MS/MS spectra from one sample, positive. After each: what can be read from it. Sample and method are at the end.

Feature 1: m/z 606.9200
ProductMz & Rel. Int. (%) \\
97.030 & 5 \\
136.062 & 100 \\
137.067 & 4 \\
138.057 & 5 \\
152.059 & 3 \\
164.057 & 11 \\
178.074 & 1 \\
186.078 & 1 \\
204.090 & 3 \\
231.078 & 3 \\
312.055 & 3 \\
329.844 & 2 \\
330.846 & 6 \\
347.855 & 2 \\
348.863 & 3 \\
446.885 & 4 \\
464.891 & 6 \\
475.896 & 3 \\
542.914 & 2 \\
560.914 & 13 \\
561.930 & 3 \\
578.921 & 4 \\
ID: Precursor loses CH2O2 to 560.914. By mass alone: 97.030 C5H5O2+. No confident formula. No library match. Elutes at 29 s.

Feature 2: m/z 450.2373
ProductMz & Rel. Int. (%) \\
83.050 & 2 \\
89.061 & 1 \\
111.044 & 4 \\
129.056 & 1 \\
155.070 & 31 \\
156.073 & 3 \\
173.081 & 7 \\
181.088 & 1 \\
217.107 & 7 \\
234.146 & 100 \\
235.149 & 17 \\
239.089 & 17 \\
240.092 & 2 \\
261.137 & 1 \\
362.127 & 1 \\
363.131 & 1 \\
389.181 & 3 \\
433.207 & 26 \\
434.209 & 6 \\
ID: [M+NH4]+ of C20H32O10; best candidate, uncertain: 1,4,7,14,17,20-hexaoxacyclohexacosane-8,13,21,26-tetrone, O=C1CCCCC(=O)OCCOCCOC(=O)CCCCC(=O)OCCOCCO1. This scan alone may not settle the call. Elutes at 183 s.
Peaks:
111.044: C6H7O2+
173.081: C8H13O4+
217.107: C10H17O5+
433.207: C20H33O10+ (loss of NH3)
Chance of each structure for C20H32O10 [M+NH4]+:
1,4,7,14,17,20-hexaoxacyclohexacosane-8,13,21,26-tetrone, O=C1CCCCC(=O)OCCOCCOC(=O)CCCCC(=O)OCCOCCO1: 0.56
other: 0.44

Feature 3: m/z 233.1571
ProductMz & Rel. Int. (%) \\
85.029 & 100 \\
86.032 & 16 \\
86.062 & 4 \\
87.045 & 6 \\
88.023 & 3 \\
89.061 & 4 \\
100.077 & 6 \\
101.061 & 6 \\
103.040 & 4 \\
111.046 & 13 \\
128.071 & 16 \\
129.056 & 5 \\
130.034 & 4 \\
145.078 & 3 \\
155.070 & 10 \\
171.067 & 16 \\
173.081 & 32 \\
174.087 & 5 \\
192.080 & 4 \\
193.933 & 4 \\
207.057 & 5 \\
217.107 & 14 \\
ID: Tentative composition C11H22NO4+. What was isolated is the M+1 isotope of that ion. Elutes at 44 s.

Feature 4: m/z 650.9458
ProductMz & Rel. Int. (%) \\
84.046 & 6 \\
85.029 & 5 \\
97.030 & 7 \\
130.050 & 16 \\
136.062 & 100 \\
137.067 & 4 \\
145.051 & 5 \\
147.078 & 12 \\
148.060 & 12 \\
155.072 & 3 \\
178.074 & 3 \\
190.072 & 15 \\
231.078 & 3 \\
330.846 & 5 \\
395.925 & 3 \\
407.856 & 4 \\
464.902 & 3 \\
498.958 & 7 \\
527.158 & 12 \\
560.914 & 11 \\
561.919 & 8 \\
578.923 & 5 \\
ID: By mass alone: 85.029 C4H5O2+, 84.046 C4H6NO+. No confident formula. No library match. Elutes at 26 s.

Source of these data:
Source: Homo sapiens
Instrument: Q Exactive
Study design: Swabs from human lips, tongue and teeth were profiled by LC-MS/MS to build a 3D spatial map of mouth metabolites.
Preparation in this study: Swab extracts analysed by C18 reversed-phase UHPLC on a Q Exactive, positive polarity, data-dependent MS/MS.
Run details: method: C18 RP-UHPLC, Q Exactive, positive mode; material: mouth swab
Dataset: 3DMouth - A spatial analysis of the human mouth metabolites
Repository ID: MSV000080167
